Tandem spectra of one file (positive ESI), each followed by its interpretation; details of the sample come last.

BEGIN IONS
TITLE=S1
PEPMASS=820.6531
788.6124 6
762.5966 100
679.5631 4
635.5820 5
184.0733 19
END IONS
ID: Best ion formula, uncertain: C49H91NO6P+. This ion alone may not settle the call. Retention time: 448 s.
Annotated peaks: 762.5966: C46H83O6P+• | 635.5820: C44H75O2+ | 184.0733: C5H15NO4P+

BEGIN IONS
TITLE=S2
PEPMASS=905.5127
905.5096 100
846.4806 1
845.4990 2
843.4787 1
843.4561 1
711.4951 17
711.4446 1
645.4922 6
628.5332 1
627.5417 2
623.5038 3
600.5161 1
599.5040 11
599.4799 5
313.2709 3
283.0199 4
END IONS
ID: Probably PI 38:6, C47H79O13P, as [M+Na]+. Retention time: 312 s.

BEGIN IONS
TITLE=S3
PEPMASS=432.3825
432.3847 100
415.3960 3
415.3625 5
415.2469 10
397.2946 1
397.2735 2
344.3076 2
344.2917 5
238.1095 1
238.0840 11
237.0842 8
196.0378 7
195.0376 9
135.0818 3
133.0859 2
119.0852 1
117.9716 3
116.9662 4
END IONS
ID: Best ion formula, uncertain: C26H51NNaO2+. This ion alone may not settle the call. Retention time: 318 s.

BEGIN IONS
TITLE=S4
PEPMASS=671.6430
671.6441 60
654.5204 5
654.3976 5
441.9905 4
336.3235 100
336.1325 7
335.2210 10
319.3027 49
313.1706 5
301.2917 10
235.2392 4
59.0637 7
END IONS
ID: Best ion formula, uncertain: C44H83N2O2+. This ion alone may not settle the call. Retention time: 237 s.

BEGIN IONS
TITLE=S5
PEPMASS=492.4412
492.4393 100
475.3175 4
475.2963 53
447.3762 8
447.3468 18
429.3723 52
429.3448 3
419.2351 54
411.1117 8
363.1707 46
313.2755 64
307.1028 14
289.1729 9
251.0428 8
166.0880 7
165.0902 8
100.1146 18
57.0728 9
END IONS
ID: Best ion formula, uncertain: C31H58NO3+. Retention time: 336 s.

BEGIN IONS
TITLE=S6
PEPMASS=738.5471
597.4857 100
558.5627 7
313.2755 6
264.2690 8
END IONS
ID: A weak lead: HexCer 34:1;O3, C40H77NO9, [M+Na]+. This ion alone may not settle the call. Retention time: 367 s.
Annotated peaks: 313.2755: C19H37O3+ | 264.2690: C18H34N+

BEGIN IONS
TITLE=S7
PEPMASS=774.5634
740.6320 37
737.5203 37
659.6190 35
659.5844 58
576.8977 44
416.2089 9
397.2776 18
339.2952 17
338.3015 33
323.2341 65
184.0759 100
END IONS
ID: Best ion formula, uncertain: C42H81NO9P+. Retention time: 224 s.

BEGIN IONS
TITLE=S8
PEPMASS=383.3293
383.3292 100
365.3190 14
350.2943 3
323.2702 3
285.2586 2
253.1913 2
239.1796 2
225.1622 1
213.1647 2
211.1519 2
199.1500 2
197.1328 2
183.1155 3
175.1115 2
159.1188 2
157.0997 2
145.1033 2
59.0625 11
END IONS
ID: Composition C27H43O+; not identified further. Retention time: 246 s.

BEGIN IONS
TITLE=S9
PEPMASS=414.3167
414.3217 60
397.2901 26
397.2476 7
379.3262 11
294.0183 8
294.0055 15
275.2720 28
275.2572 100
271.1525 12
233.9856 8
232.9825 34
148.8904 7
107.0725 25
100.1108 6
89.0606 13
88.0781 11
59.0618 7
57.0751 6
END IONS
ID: Neutral losses: NH3 to 397.2901. By mass alone: 89.0606 C4H9O2+. Retention time: 190 s.

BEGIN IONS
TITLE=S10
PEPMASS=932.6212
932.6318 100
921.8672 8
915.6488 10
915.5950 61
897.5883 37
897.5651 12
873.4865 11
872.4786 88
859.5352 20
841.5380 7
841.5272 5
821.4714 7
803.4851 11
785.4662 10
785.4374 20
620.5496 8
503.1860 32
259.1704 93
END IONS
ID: Neutral losses: NH3 to 915.5950, H2O + NH3 to 897.5883. Retention time: 317 s.

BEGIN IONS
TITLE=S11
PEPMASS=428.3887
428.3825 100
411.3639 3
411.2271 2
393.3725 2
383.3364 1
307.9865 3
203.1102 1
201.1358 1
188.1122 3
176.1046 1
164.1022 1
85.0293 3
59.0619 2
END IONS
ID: Neutral losses: NH3 to 411.3639. By mass alone: 85.0293 C4H5O2+. Retention time: 310 s.

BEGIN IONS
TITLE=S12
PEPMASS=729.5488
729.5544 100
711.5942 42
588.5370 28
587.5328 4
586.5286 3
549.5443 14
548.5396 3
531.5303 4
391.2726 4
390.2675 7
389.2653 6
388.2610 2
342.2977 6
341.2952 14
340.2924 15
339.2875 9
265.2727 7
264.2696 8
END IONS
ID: Best ion formula, uncertain: C40H78N2O7P+. This ion alone may not settle the call. Retention time: 420 s.
Annotated peaks: 729.5544: C40H78N2O7P+ (precursor) | 588.5370: C38H70NO3+ | 548.5396: C36H70NO2+ | 388.2610: C20H39NO4P+ | 264.2696: C18H34N+

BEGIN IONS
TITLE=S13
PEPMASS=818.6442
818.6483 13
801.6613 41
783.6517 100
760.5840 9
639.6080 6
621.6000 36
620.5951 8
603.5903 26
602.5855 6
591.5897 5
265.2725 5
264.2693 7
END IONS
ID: Composition C47H89NNaO8+; not identified further. This ion alone may not settle the call. Retention time: 464 s.

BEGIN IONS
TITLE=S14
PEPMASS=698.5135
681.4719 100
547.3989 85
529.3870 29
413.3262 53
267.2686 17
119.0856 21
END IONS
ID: By mass alone: 119.0856 C9H11+. Candidate ion formulas, none certain: C39H73NO7P+, score 0.17. Retention time: 354 s.

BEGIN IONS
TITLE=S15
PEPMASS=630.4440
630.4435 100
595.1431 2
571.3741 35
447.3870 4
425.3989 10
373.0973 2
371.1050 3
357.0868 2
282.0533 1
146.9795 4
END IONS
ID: Likely formula C32H66NO7P ([M+Na]+, ion C32H66NNaO7P+). Likely class: Glycerophospholipids. Retention time: 313 s.
Annotated peaks: 630.4435: C32H66NNaO7P+ (precursor) | 571.3741: C29H57NaO7P+ | 447.3870: C29H51O3+ | 425.3989: C27H53O3+

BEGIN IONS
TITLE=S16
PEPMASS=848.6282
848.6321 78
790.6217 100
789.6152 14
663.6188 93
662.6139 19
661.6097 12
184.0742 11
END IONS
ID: Best ion formula, uncertain: C46H89NO10P+. The selected precursor is its M+2 isotope peak. Retention time: 451 s.

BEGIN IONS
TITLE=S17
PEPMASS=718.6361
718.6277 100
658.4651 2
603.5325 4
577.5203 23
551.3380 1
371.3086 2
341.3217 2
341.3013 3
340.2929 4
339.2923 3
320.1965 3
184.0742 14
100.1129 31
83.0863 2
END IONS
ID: By mass alone: 100.1129 C6H14N+, 83.0863 C6H11+. Retention time: 466 s.

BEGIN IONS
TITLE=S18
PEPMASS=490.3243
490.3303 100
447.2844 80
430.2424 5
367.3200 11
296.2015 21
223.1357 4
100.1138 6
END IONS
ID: Probably LPE O-18:0, C23H50NO6P, as [M+Na]+. Retention time: 182 s.
Annotated peaks: 490.3303: C23H50NNaO6P+ (precursor) | 447.2844: C21H45NaO6P+ | 367.3200: C21H44NaO3+ | 296.2015: C13H31NO4P+

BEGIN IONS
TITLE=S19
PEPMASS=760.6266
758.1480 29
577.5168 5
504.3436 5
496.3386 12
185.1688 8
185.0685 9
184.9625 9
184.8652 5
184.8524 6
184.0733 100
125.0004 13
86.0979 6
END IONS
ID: Likely formula C42H83N2O6P ([M+NH4]+, ion C42H87N3O6P+). Retention time: 410 s.
Annotated peaks: 504.3436: C26H51NO6P+ | 185.0685: C4H14N2O4P+ | 125.0004: C2H6O4P+

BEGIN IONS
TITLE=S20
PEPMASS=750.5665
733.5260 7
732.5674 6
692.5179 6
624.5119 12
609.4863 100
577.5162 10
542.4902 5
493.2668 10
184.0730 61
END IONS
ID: Best ion formula, uncertain: C40H81NO9P+. Retention time: 362 s.
Annotated peaks: 624.5119: C37H71NO4P+ | 609.4863: C33H70O7P+ | 184.0730: C5H15NO4P+

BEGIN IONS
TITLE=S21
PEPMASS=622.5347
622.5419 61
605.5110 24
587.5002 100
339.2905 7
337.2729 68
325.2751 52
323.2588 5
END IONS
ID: Composition C38H72NO5+; not identified further. Likely class: Glycerolipids. Retention time: 450 s.
Annotated peaks: 622.5419: C38H72NO5+ (precursor) | 605.5110: C38H69O5+ | 339.2905: C21H39O3+ | 337.2729: C21H37O3+ | 325.2751: C20H37O3+ | 323.2588: C20H35O3+

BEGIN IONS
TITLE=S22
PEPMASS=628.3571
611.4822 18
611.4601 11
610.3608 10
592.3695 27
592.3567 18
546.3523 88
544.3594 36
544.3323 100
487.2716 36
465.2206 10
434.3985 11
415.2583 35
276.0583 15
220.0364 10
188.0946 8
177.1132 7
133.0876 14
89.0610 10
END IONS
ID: By mass alone: 89.0610 C4H9O2+. Candidate ion formulas, none certain: C30H56NNaO9P+, score 0.28. Retention time: 155 s.

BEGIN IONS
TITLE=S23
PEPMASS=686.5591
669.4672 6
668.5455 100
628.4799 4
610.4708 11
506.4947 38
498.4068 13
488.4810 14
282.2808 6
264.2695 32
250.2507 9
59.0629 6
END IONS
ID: A weak lead: HexCer 33:1;O2, C39H75NO8, [M+H]+. Retention time: 354 s.
Annotated peaks: 668.5455: C39H74NO7+ | 628.4799: C35H66NO8+ | 506.4947: C33H64NO2+ | 488.4810: C33H62NO+ | 282.2808: C18H36NO+ | 264.2695: C18H34N+

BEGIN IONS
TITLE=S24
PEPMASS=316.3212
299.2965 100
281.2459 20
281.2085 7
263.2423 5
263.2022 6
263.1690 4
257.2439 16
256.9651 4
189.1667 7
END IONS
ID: Best ion formula, uncertain: C19H42NO2+. This scan alone may not settle the call. Retention time: 348 s.
Candidates for C19H38O2 [M+NH4]+, with the chance of each: 30% FA 19:0, CCCCCCCCCCCCCCCCCCC(=O)O | 70% none of these
Annotated peaks: 299.2965: C19H39O2+

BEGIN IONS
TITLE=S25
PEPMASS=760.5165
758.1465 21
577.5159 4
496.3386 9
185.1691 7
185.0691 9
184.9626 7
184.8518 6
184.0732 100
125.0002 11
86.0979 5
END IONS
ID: A weak lead: PS 34:2, C40H74NO10P, [M+H]+. This scan alone may not settle the call. Retention time: 421 s.
Annotated peaks: 496.3386: C24H51NO7P+ | 184.0732: C5H15NO4P+ | 125.0002: C2H6O4P+

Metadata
Source: Mus musculus
Material: sciatic nerve
Strain: BTBR
Method: QTOF positive mode
Genotype: ob/+ heterozygote
Time: 36 weeks of age
Treatment: high-fat diet (54% kcal lard)
Title: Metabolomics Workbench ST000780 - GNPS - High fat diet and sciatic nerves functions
